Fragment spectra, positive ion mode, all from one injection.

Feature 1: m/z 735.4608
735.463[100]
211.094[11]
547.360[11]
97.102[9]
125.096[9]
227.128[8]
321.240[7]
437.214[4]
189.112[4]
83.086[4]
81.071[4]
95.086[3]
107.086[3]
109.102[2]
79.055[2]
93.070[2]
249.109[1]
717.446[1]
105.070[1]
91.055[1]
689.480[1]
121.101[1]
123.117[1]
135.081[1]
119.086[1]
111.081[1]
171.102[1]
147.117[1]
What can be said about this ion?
Small ions: 171.102 C9H15O3+, 147.117 C11H15+, 135.081 C9H11O+, 125.096 C8H13O+, 123.117 C9H15+, 121.101 C9H13+, 119.086 C9H11+, 111.081 C7H11O+, 109.102 C8H13+, 107.086 C8H11+, 105.070 C8H9+, 97.102 C7H13+, 95.086 C7H11+, 93.070 C7H9+, 91.055 C7H7+, 83.086 C6H11+, 81.071 C6H9+, 79.055 C6H7+. RT 14.0 min.

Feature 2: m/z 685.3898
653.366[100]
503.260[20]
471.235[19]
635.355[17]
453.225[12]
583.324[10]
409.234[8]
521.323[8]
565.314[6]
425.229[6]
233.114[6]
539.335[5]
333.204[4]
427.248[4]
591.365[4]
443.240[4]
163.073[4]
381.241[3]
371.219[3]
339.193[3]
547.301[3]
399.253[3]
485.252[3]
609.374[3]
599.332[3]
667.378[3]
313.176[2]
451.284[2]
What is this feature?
Ion formula probably C37H58NaO10+. This scan alone may not settle the call. RT 14.0 min.
Annotated peaks: 653.366 C36H54NaO9+; 583.324 C32H48NaO8+; 565.314 C32H46NaO7+; 539.335 C31H48NaO6+; 521.323 C31H46NaO5+; 471.235 C25H36NaO7+; 453.225 C25H34NaO6+; 427.248 C26H35O5+; 333.204 C18H30NaO4+; 233.114 C12H18NaO3+

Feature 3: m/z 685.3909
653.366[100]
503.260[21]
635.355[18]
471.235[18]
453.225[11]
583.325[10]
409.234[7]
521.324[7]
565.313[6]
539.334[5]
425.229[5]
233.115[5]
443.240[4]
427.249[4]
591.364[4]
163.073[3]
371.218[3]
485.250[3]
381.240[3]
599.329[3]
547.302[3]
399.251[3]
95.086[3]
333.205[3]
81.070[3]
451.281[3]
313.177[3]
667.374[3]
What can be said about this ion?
Likely formula C37H58O10 ([M+Na]+, ion C37H58NaO10+). This scan alone may not settle the call. RT 14.1 min.
Annotated peaks: 653.366 C36H54NaO9+; 583.325 C32H48NaO8+; 539.334 C31H48NaO6+; 521.324 C31H46NaO5+; 471.235 C25H36NaO7+; 453.225 C25H34NaO6+; 233.115 C12H18NaO3+

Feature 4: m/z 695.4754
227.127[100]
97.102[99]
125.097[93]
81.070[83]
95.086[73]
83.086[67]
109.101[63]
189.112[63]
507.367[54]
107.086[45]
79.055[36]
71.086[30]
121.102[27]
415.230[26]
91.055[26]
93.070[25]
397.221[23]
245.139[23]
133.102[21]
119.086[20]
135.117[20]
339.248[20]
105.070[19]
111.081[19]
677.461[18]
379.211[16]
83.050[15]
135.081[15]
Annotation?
Small ions: 135.117 C10H15+, 135.081 C9H11O+, 133.102 C10H13+, 125.097 C8H13O+, 121.102 C9H13+, 119.086 C9H11+, 111.081 C7H11O+, 109.101 C8H13+, 107.086 C8H11+, 105.070 C8H9+, 97.102 C7H13+, 95.086 C7H11+, 93.070 C7H9+, 91.055 C7H7+, 83.086 C6H11+, 83.050 C5H7O+, 81.070 C6H9+, 71.086 C5H11+. Often a marker: 91.055 (benzyl or tropylium); isomers are possible. RT 14.1 min.

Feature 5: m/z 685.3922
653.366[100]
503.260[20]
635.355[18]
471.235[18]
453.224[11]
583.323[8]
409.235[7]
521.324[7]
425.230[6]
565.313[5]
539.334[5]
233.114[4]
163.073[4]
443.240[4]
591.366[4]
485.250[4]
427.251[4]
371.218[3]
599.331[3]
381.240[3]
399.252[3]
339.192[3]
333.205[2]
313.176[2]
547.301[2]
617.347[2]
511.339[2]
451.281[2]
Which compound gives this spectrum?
Likely formula C37H58O10 ([M+Na]+, ion C37H58NaO10+). This scan alone may not settle the call. RT 14.2 min.
Annotated peaks: 653.366 C36H54NaO9+; 539.334 C31H48NaO6+; 521.324 C31H46NaO5+; 471.235 C25H36NaO7+; 425.230 C24H34NaO5+; 409.235 C24H34NaO4+; 233.114 C12H18NaO3+; 163.073 C8H12NaO2+

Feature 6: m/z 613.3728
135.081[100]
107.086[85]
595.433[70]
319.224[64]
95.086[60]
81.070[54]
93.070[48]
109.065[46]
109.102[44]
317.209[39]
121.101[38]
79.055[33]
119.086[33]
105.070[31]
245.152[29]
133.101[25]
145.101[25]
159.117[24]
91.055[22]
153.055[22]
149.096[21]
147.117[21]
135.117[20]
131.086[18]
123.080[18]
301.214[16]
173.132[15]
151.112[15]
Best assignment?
Ion formula probably C36H53O8+. RT 14.2 min.
Annotated peaks: 173.132 C13H17+; 159.117 C12H15+; 153.055 C8H9O3+; 151.112 C10H15O+; 149.096 C10H13O+; 147.117 C11H15+; 145.101 C11H13+; 135.117 C10H15+; 135.081 C9H11O+; 133.101 C10H13+; 131.086 C10H11+; 123.080 C8H11O+; 121.101 C9H13+; 119.086 C9H11+; 109.102 C8H13+; 109.065 C7H9O+; 107.086 C8H11+; 105.070 C8H9+; 95.086 C7H11+; 93.070 C7H9+; 91.055 C7H7+; 81.070 C6H9+; 79.055 C6H7+

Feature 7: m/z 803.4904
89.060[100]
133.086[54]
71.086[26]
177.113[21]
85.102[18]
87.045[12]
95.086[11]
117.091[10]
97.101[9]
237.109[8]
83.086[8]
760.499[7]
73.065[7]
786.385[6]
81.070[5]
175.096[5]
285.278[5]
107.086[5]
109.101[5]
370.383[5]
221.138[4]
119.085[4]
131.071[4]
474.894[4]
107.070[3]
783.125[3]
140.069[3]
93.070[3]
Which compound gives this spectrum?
Likely formula C43H72O12 ([M+Na]+, ion C43H72NaO12+). Another ion of the same compound would help confirm this. RT 14.2 min.
Annotated peaks: 237.109 C11H18NaO4+; 175.096 C8H15O4+; 131.071 C6H11O3+; 119.085 C9H11+; 117.091 C6H13O2+; 109.101 C8H13+; 107.086 C8H11+; 97.101 C7H13+; 95.086 C7H11+; 87.045 C4H7O2+; 85.102 C6H13+; 83.086 C6H11+; 81.070 C6H9+; 73.065 C4H9O+; 71.086 C5H11+

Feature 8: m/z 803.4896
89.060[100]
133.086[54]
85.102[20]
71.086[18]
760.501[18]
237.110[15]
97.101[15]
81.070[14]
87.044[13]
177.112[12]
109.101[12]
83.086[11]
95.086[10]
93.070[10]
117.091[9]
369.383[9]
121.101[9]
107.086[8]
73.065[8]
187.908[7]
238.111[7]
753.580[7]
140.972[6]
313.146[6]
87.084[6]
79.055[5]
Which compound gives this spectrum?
Small ions: 133.086 C6H13O3+, 121.101 C9H13+, 117.091 C6H13O2+, 109.101 C8H13+, 107.086 C8H11+, 97.101 C7H13+, 95.086 C7H11+, 93.070 C7H9+, 89.060 C4H9O2+, 87.044 C4H7O2+, 85.102 C6H13+, 81.070 C6H9+, 79.055 C6H7+, 73.065 C4H9O+, 71.086 C5H11+. Often a marker: 133.086 (polyethylene glycol unit), 89.060 (polyethylene glycol unit); isomers are possible. RT 14.2 min.

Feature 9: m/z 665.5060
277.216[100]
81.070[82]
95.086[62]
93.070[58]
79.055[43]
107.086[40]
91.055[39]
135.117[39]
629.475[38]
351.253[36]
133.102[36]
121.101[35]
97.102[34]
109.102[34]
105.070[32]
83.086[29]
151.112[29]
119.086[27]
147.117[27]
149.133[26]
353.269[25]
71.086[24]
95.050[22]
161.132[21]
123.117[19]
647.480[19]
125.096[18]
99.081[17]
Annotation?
Small ions: 161.132 C12H17+, 151.112 C10H15O+, 149.133 C11H17+, 147.117 C11H15+, 135.117 C10H15+, 133.102 C10H13+, 125.096 C8H13O+, 123.117 C9H15+, 121.101 C9H13+, 119.086 C9H11+, 109.102 C8H13+, 107.086 C8H11+, 105.070 C8H9+, 99.081 C6H11O+, 97.102 C7H13+, 95.086 C7H11+, 95.050 C6H7O+, 93.070 C7H9+, 91.055 C7H7+, 83.086 C6H11+, 81.070 C6H9+, 71.086 C5H11+. Often a marker: 91.055 (benzyl or tropylium); isomers are possible. RT 14.3 min.

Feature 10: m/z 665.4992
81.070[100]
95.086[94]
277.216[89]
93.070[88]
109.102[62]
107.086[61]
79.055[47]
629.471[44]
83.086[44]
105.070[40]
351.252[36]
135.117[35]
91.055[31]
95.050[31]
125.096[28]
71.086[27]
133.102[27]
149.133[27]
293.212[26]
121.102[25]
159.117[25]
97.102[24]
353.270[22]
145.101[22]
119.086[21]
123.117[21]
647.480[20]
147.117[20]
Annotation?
Candidate ion formulas, none certain: C39H69O8+ 0.71. Top candidate: [M+H]+ of C39H68O8. Under C39H69O8+: main product ions: 353.270 C21H37O4+, 293.212 C18H29O3+, 277.216 C18H29O2+, 159.117 C12H15+, 149.133 C11H17+, 147.117 C11H15+, 145.101 C11H13+, 135.117 C10H15+, 133.102 C10H13+, 125.096 C8H13O+, 123.117 C9H15+, 121.102 C9H13+, 119.086 C9H11+, 109.102 C8H13+, 107.086 C8H11+, 105.070 C8H9+, 97.102 C7H13+, 95.086 C7H11+, 95.050 C6H7O+, 93.070 C7H9+, 91.055 C7H7+, 83.086 C6H11+, 81.070 C6H9+, 79.055 C6H7+, 71.086 C5H11+. RT 14.3 min.

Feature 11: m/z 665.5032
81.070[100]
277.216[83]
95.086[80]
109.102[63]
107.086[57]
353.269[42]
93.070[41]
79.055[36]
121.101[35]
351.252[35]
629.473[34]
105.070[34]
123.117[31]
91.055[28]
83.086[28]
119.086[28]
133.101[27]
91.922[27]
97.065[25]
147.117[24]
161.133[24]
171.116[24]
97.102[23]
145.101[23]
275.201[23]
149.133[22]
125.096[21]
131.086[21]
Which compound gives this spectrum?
Small ions: 161.133 C12H17+, 149.133 C11H17+, 145.101 C11H13+, 133.101 C10H13+, 131.086 C10H11+, 125.096 C8H13O+, 123.117 C9H15+, 121.101 C9H13+, 119.086 C9H11+, 109.102 C8H13+, 107.086 C8H11+, 105.070 C8H9+, 97.102 C7H13+, 97.065 C6H9O+, 95.086 C7H11+, 93.070 C7H9+, 91.055 C7H7+, 83.086 C6H11+, 81.070 C6H9+, 79.055 C6H7+. Often a marker: 91.055 (benzyl or tropylium); isomers are possible. Candidate ion formulas, none certain: C37H69N4O4S+ 0.17; C45H65N2O2+ 0.13. RT 14.3 min.

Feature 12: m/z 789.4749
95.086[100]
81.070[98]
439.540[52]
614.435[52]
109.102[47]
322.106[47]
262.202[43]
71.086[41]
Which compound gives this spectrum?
[M+Na]+ of C42H70O12; a weak lead is COC1CC(CC2CCC(C)C(C(C)C(=O)O)O2)OC2(OC(C)(C3CCC(C)(C4OC(C5OC(O)(COC(C)=O)C(C)CC5C)CC4C)O3)CC2C)C1C or something close to it. Another ion of the same compound would help confirm this. RT 14.4 min.
Annotated peaks: 614.435 C41H58O4+•; 109.102 C8H13+; 95.086 C7H11+; 81.070 C6H9+; 71.086 C5H11+

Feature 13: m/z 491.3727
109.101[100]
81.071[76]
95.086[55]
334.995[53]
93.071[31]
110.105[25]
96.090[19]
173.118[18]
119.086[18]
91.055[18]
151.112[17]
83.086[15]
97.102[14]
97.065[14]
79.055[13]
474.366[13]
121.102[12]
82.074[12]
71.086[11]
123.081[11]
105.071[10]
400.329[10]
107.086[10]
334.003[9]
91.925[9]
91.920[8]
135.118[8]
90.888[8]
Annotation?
Ion formula probably C30H51O5+. RT 14.4 min.
Annotated peaks: 173.118 C9H17O3+; 151.112 C10H15O+; 135.118 C10H15+; 123.081 C8H11O+; 121.102 C9H13+; 119.086 C9H11+; 109.101 C8H13+; 107.086 C8H11+; 105.071 C8H9+; 97.102 C7H13+; 97.065 C6H9O+; 95.086 C7H11+; 93.071 C7H9+; 91.055 C7H7+; 83.086 C6H11+; 81.071 C6H9+; 79.055 C6H7+; 71.086 C5H11+

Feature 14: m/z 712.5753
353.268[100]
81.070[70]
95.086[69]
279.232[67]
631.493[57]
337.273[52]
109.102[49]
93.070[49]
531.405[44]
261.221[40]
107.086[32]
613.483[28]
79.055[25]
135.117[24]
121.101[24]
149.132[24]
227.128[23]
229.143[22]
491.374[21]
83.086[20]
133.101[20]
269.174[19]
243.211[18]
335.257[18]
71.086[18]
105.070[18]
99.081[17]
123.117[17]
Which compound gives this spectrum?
Small ions: 149.132 C11H17+, 135.117 C10H15+, 133.101 C10H13+, 123.117 C9H15+, 121.101 C9H13+, 109.102 C8H13+, 107.086 C8H11+, 105.070 C8H9+, 99.081 C6H11O+, 95.086 C7H11+, 93.070 C7H9+, 83.086 C6H11+, 81.070 C6H9+, 79.055 C6H7+. RT 14.4 min.

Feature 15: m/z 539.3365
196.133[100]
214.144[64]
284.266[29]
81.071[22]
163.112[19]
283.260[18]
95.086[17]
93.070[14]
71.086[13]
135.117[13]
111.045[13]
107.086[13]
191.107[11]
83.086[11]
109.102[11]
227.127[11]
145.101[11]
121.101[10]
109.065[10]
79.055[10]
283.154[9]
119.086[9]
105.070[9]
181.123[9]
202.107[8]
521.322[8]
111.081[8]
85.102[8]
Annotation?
Small ions: 163.112 C11H15O+, 145.101 C11H13+, 135.117 C10H15+, 121.101 C9H13+, 119.086 C9H11+, 111.081 C7H11O+, 111.045 C6H7O2+, 109.102 C8H13+, 109.065 C7H9O+, 107.086 C8H11+, 105.070 C8H9+, 95.086 C7H11+, 93.070 C7H9+, 85.102 C6H13+, 83.086 C6H11+, 79.055 C6H7+. RT 14.4 min.

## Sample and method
Acquired on: Q Exactive
Study design: Streptomyces scabiei 87.22 was grown on three media (modified MYM, YMS and OBA) and extracted with ethyl acetate. Medium-only controls were run alongside cultures to separate strain metabolites from medium background.
Run type: medium control
Medium: OBA agar
Extract: ethyl acetate
Title: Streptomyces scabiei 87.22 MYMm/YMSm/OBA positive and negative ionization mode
